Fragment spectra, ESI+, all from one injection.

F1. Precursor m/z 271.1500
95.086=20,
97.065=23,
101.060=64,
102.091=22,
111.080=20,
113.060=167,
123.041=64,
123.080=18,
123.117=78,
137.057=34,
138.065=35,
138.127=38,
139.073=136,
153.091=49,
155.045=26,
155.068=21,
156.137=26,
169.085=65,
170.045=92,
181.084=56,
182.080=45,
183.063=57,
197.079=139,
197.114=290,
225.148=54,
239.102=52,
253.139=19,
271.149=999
By mass alone: 95.086 C7H11+. Retention time: 4.6 min.

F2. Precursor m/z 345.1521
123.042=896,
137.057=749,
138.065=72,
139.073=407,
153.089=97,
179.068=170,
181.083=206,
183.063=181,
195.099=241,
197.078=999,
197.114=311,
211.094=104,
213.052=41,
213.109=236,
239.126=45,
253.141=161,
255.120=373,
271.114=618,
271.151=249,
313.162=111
C14H26NaO8+; most likely C14H26O8 as [M+Na]+. No structure assigned. Retention time: 4.6 min.
Peak formulas, by exact mass: 123.042: C5H8NaO2+ | 137.057: C6H10NaO2+ | 139.073: C6H12NaO2+ | 153.089: C7H14NaO2+ | 179.068: C8H12NaO3+ | 181.083: C8H14NaO3+ | 183.063: C7H12NaO4+ | 195.099: C9H16NaO3+ | 197.078: C8H14NaO4+ | 197.114: C9H18NaO3+ | 211.094: C9H16NaO4+ | 213.109: C9H18NaO4+ | 239.126: C11H20NaO4+ | 253.141: C12H22NaO4+ (loss of C2H4O4) | 255.120: C11H20NaO5+ (loss of C3H6O3) | 271.114: C11H20NaO6+ (loss of C3H6O2) | 271.151: C12H24NaO5+ (loss of C2H2O3)

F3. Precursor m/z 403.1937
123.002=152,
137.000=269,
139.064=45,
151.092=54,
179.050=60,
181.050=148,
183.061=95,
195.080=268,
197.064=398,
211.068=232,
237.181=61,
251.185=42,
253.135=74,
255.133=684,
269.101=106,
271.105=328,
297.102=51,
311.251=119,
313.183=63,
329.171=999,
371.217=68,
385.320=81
Ion formula probably C17H32NaO9+. This scan alone may not settle the call. Much of the strong signal is not assigned to this ion. Retention time: 4.7 min.

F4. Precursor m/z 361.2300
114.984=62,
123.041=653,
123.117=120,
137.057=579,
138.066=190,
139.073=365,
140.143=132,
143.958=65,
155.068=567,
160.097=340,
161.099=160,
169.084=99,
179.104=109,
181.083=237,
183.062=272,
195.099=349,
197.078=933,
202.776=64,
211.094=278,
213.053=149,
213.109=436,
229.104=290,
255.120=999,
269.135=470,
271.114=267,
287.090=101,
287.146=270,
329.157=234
By mass alone: 140.143 C9H18N+, 123.117 C9H15+. Retention time: 4.7 min.

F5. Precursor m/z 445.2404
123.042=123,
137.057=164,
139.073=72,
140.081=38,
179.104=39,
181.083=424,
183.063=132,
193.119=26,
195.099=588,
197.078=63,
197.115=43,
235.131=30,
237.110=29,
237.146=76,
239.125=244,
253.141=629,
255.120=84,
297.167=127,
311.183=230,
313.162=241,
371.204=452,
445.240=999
Ion formula probably C20H38NaO9+. Retention time: 4.8 min.
Peak formulas, by exact mass: 123.042: C5H8NaO2+ | 137.057: C6H10NaO2+ | 139.073: C6H12NaO2+ | 179.104: C9H16NaO2+ | 181.083: C8H14NaO3+ | 183.063: C7H12NaO4+ | 193.119: C10H18NaO2+ | 195.099: C9H16NaO3+ | 197.078: C8H14NaO4+ | 197.115: C9H18NaO3+ | 235.131: C12H20NaO3+ | 237.110: C11H18NaO4+ | 237.146: C12H22NaO3+ | 239.125: C11H20NaO4+ | 253.141: C12H22NaO4+ | 255.120: C11H20NaO5+ | 297.167: C14H26NaO5+ | 311.183: C15H28NaO5+ | 313.162: C14H26NaO6+ | 445.240: C20H38NaO9+ (precursor)

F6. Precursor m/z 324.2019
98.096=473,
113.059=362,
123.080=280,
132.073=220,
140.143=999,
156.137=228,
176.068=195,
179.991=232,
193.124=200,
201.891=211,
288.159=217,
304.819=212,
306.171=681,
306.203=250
By mass alone: 140.143 C9H18N+, 98.096 C6H12N+. Retention time: 4.8 min.

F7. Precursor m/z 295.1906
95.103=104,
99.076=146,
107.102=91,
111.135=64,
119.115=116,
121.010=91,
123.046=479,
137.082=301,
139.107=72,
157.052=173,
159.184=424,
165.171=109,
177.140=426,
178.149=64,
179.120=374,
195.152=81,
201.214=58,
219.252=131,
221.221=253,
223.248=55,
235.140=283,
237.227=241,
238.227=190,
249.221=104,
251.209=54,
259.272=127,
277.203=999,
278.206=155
The ion is C17H27O4+. This scan alone may not settle the call. Much of the strong signal is not assigned to this ion. Retention time: 4.8 min.

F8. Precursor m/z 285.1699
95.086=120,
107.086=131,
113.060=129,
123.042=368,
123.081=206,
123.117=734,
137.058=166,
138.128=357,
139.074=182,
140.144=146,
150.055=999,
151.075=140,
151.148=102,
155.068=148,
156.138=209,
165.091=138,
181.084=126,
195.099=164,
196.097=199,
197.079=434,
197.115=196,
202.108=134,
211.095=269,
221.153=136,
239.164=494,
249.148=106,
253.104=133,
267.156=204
Mass differences fit 2 H2O to 249.148, CH2O2 to 239.164, CH2O2 + H2O to 221.153, C6H10O5 to 123.117. By mass alone: 151.148 C11H19+, 140.144 C9H18N+, 138.128 C9H16N+, 123.117 C9H15+, 107.086 C8H11+, 95.086 C7H11+. Retention time: 4.8 min.

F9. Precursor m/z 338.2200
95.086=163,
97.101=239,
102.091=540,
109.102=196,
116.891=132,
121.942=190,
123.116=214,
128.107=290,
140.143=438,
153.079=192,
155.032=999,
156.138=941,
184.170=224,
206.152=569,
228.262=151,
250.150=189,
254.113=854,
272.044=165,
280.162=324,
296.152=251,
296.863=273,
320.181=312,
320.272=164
By mass alone: 140.143 C9H18N+, 109.102 C8H13+, 97.101 C7H13+, 95.086 C7H11+. Retention time: 4.8 min.

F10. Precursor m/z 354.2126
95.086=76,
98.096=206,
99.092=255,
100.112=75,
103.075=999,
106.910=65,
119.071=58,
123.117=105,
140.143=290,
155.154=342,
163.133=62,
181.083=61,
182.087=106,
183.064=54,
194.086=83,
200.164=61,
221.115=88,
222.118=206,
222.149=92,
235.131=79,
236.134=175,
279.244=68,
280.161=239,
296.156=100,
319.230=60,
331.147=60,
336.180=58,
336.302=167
By mass alone: 163.133 C8H19O3+, 155.154 C9H19N2+, 140.143 C9H18N+, 123.117 C9H15+, 119.071 C5H11O3+, 100.112 C6H14N+, 99.092 C5H11N2+, 98.096 C6H12N+, 95.086 C7H11+. Retention time: 4.9 min.

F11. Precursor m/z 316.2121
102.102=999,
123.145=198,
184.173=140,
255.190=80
The ion is C16H30NO5+. This scan alone may not settle the call. Much of the strong signal is not assigned to this ion. Retention time: 4.9 min.

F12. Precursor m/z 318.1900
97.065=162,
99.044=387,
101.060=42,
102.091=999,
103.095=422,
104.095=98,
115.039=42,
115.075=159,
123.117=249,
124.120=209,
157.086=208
Ion formula probably C15H28NO6+. Retention time: 4.9 min.
Peak formulas, by exact mass: 97.065: C6H9O+ | 99.044: C5H7O2+ | 101.060: C5H9O2+ | 115.039: C5H7O3+ | 115.075: C6H11O2+ | 123.117: C9H15+ | 157.086: C8H13O3+

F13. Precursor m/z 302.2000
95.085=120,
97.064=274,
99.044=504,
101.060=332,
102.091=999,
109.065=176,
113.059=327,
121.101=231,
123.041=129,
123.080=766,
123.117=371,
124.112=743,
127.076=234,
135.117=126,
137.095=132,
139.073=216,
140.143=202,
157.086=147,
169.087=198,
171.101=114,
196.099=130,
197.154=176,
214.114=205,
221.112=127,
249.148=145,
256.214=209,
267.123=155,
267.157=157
By mass alone: 140.143 C9H18N+, 135.117 C10H15+, 124.112 C8H14N+, 123.117 C9H15+, 121.101 C9H13+, 95.085 C7H11+. Retention time: 5.0 min.

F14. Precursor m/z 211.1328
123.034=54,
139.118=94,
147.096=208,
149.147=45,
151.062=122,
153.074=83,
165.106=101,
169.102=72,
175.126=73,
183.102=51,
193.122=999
Ion formula probably C12H19O3+. Retention time: 5.0 min.
Peak formulas, by exact mass: 183.102: C10H15O3+ (loss of C2H4) | 193.122: C12H17O2+ (loss of H2O)

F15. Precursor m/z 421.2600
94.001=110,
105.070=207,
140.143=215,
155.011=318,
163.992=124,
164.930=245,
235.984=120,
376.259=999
By mass alone: 140.143 C9H18N+, 105.070 C8H9+. Retention time: 5.0 min.

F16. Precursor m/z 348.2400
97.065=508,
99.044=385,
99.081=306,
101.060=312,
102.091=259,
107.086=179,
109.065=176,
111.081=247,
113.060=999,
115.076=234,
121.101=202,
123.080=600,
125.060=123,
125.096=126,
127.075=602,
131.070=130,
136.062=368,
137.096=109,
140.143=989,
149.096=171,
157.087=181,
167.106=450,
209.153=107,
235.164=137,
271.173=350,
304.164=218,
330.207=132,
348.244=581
Ion formula probably C17H34NO6+. Retention time: 5.1 min.
Peak formulas, by exact mass: 97.065: C6H9O+ | 99.044: C5H7O2+ | 99.081: C6H11O+ | 101.060: C5H9O2+ | 102.091: C5H12NO+ | 107.086: C8H11+ | 109.065: C7H9O+ | 111.081: C7H11O+ | 113.060: C6H9O2+ | 115.076: C6H11O2+ | 121.101: C9H13+ | 123.080: C8H11O+ | 125.060: C7H9O2+ | 125.096: C8H13O+ | 127.075: C7H11O2+ | 131.070: C6H11O3+ | 137.096: C9H13O+ | 140.143: C9H18N+ | 149.096: C10H13O+ | 157.087: C8H13O3+ | 167.106: C10H15O2+

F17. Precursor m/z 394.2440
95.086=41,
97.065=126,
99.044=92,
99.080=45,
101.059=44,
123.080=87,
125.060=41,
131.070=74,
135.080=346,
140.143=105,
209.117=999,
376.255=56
Candidate ion formulas, none certain: C18H36NO8+ 0.43. By mass alone: 140.143 C9H18N+. Retention time: 5.1 min.

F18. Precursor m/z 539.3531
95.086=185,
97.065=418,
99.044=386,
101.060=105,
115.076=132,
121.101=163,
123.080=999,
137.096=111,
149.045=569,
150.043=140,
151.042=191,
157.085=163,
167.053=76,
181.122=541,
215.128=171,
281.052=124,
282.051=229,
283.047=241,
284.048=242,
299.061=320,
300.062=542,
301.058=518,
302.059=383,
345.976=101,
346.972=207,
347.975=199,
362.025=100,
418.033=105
By mass alone: 121.101 C9H13+, 115.076 C6H11O2+, 95.086 C7H11+. Retention time: 5.3 min.

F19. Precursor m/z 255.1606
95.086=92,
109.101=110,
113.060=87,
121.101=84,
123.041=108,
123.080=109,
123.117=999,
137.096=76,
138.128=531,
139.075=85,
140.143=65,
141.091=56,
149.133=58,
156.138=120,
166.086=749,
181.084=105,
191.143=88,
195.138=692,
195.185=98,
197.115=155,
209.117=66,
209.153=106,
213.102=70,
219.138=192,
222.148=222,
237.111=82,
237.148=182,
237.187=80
By mass alone: 149.133 C11H17+, 140.143 C9H18N+, 138.128 C9H16N+, 123.117 C9H15+, 121.101 C9H13+, 109.101 C8H13+, 95.086 C7H11+. Retention time: 5.3 min.

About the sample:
Sample origin: Homo sapiens
MS platform: LTQ Orbitrap Velos
Run details: method: lipidomics, positive mode, LTQ Orbitrap Velos, HSS T3 column; material: primary human airway epithelial cells; time: 36 h; treatment: mock infection; extract: MPLEx chloroform/methanol, organic phase
Dataset: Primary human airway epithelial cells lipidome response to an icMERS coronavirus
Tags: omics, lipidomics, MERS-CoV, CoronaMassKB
